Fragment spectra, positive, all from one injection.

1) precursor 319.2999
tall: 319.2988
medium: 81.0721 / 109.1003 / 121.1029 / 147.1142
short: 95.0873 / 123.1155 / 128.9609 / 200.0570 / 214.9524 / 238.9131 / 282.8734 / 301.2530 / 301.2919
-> Tentative composition C22H39O+. This ion alone may not settle the call. Eluted at 3.9 min.

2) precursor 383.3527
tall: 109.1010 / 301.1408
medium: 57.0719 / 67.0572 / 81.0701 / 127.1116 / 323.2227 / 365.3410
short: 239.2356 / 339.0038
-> Tentative composition C24H47O3+. Eluted at 3.6 min.
Peak assignments: 81.0701 = C6H9+; 109.1010 = C8H13+; 127.1116 = C8H15O+; 239.2356 = C16H31O+ (C8H16O2 lost); 365.3410 = C24H45O2+ (H2O lost)
Possible structures for C24H46O3 [M+H]+ (probability): CCC=CCC(O)CCOC(=O)CCCCCCCCCCCCCCC (in silico), p=0.04; 4-(oxolan-2-yl)butan-2-yl hexadecanoate, CCCCCCCCCCCCCCCC(=O)OC(C)CCC1CCCO1, p=0.04; CCCCCCCCCCCCCCCC(=O)OC1CCC(C)OC1(C)C (in silico), p=0.03; not listed, p=0.89

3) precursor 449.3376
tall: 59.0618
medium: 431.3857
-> By mass alone: 59.0618 C2H7N2+. Candidate ion formulas, none certain: C26H45N2O4+ (62% of fragment height). Eluted at 3.7 min.

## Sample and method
Sample origin: Homo sapiens
Preparation in this study: Serum lipid extraction.
Clinical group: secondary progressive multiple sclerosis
Material: serum
Method: LC-QTOF positive mode
Data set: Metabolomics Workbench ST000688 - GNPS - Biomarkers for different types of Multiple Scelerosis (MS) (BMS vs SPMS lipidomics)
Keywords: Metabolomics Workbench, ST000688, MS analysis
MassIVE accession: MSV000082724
